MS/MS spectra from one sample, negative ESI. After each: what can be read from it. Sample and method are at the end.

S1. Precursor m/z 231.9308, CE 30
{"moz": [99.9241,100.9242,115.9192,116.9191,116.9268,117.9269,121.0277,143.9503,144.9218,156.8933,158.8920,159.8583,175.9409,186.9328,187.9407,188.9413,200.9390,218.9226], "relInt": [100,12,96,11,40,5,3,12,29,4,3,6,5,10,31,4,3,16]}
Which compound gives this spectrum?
Likely inorganic or metal-containing ion. (p = 0.80). Eluted at 58.9 min.

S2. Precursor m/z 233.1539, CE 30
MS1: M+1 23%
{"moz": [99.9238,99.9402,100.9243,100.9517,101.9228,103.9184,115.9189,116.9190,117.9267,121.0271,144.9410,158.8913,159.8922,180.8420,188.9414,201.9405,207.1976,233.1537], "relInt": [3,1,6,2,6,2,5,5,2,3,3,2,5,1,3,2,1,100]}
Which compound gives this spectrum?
Likely inorganic or metal-containing ion. (p = 0.80). Eluted at 58.9 min.

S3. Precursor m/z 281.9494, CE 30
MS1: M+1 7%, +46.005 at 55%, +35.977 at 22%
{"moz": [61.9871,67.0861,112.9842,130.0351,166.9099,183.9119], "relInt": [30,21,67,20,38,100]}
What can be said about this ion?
Likely inorganic or metal-containing ion. (p = 0.80). Eluted at 59.0 min.

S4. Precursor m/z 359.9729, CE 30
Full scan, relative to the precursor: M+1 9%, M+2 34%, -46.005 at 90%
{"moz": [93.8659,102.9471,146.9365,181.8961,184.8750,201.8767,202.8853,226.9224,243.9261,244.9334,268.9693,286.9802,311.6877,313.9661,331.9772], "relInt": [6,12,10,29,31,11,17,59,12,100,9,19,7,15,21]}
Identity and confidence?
Likely inorganic or metal-containing ion. (p = 0.80). Eluted at 59.0 min.

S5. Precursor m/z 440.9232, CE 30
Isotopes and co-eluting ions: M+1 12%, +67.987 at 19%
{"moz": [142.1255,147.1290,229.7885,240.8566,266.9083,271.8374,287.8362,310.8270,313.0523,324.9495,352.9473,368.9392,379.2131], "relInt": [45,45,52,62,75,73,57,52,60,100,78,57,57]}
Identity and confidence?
Likely inorganic or metal-containing ion. (p = 0.65). Eluted at 59.0 min.

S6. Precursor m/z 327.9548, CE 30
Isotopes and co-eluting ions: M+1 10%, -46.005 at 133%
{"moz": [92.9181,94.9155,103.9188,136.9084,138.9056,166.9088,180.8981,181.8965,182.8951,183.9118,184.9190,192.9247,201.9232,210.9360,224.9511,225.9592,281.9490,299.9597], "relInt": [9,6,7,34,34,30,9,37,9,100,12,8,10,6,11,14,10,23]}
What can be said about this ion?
Likely inorganic or metal-containing ion. (p = 0.80). Eluted at 59.1 min.

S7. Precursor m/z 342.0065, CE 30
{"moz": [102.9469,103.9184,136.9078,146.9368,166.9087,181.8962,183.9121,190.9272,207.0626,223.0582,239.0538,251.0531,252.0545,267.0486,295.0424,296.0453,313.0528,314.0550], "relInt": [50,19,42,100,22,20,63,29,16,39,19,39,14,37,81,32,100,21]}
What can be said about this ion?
No formula scored well. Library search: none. Eluted at 59.1 min.

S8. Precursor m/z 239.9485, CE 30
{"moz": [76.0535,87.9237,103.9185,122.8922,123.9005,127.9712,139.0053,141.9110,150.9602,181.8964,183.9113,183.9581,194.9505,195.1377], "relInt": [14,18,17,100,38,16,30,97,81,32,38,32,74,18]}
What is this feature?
Likely inorganic or metal-containing ion. (p = 0.80). Eluted at 59.1 min.

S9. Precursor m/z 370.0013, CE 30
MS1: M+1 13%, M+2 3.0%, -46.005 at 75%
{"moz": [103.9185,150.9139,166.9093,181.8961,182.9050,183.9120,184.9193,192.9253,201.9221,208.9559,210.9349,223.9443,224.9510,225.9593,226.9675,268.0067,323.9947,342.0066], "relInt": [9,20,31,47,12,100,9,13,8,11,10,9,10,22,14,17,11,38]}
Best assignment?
Likely inorganic or metal-containing ion. (p = 0.80). Eluted at 59.1 min.

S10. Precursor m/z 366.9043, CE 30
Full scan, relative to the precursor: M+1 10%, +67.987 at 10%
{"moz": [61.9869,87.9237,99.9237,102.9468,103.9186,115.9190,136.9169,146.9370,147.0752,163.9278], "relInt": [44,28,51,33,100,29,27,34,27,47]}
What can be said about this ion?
Likely inorganic or metal-containing ion. (p = 0.80). Eluted at 59.1 min.

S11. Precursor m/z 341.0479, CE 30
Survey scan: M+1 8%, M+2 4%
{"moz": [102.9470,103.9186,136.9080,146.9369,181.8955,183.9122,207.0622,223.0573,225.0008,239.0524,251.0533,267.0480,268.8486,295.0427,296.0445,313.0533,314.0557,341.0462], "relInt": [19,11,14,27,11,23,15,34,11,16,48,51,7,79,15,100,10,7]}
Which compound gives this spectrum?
Mass differences fit CO to 313.0533, CH2O2 to 295.0427, C2H2O3 to 267.0480. Formula candidates: C9H13N2O12- (50% of fragment height). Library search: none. Eluted at 59.2 min.

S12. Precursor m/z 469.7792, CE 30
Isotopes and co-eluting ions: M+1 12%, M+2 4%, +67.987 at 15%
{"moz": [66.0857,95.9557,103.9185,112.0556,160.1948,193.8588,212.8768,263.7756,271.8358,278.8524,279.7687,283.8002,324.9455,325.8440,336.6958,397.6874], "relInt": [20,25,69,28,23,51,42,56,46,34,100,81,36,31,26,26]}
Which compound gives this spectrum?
Likely inorganic or metal-containing ion. (p = 0.80). Eluted at 59.2 min.

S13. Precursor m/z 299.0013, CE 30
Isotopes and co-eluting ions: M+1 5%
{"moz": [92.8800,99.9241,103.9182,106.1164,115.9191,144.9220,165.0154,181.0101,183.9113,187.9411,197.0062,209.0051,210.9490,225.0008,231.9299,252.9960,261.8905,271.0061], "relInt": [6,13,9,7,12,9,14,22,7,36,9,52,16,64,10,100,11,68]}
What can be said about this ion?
Mass differences fit CO to 271.0061, CH2O2 to 252.9960, C2H2O3 to 225.0008. No formula scored well. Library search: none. Eluted at 59.2 min.

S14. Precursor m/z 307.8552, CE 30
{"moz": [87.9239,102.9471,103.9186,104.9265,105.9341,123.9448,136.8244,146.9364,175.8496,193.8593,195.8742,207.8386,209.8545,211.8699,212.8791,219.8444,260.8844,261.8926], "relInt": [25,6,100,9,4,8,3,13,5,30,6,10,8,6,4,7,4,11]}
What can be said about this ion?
Likely inorganic or metal-containing ion. (p = 0.80). Eluted at 59.2 min.

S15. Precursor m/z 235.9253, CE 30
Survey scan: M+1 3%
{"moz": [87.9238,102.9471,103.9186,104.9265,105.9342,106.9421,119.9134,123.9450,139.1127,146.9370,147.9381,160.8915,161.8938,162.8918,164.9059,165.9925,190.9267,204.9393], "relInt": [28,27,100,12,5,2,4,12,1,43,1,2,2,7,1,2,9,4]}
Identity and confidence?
Likely inorganic or metal-containing ion. (p = 0.80). Eluted at 59.4 min.

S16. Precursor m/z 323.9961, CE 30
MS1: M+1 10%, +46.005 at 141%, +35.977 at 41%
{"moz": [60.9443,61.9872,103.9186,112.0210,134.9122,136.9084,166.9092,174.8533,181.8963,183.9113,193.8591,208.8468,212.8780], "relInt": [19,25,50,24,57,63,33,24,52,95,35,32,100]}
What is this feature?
Likely inorganic or metal-containing ion. (p = 0.80). Eluted at 59.4 min.

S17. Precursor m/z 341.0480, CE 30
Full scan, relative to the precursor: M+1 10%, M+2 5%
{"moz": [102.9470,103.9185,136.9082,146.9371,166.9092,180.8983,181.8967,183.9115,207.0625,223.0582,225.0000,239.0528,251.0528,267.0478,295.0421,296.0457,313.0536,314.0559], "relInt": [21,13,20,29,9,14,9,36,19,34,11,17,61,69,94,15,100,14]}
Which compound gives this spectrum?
Mass differences fit CO to 313.0536, C2H2O3 to 267.0478. Formula candidates: C9H13N2O12- (50% of fragment height). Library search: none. Eluted at 59.5 min.

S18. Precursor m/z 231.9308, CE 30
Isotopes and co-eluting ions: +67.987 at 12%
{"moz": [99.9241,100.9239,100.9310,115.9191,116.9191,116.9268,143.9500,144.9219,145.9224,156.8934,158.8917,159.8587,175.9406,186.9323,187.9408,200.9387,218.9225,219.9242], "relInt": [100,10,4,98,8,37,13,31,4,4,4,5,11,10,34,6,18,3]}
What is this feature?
Likely inorganic or metal-containing ion. (p = 0.80). Eluted at 59.5 min.

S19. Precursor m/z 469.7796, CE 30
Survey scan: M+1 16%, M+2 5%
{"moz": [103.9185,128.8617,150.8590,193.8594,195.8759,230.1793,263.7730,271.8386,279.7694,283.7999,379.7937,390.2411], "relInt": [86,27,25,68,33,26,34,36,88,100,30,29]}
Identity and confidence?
Likely inorganic or metal-containing ion. (p = 0.80). Eluted at 59.5 min.

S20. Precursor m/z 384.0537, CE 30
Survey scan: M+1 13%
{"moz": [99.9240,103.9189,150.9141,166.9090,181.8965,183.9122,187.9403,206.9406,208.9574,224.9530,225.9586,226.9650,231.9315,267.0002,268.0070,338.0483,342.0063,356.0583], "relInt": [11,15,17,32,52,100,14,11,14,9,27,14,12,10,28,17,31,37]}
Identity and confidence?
Likely inorganic or metal-containing ion. (p = 0.80). Eluted at 59.5 min.

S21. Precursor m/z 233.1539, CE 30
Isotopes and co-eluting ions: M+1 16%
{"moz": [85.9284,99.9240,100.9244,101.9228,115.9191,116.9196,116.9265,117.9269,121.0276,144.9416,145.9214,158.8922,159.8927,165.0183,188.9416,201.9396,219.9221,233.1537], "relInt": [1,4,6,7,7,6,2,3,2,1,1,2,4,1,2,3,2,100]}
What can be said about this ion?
Likely inorganic or metal-containing ion. (p = 0.80). Eluted at 59.5 min.

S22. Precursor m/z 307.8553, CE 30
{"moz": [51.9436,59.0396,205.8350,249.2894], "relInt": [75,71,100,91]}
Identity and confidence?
Likely inorganic or metal-containing ion. This scan alone may not settle the call. (p = 0.75). Eluted at 59.5 min.

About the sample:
Study organism: Reticulitermes speratus
MS platform: Q Exactive
Sample: tissue: Soldier midgut content; isolate: SMC_MT548; organism: Reticulitermes speratus
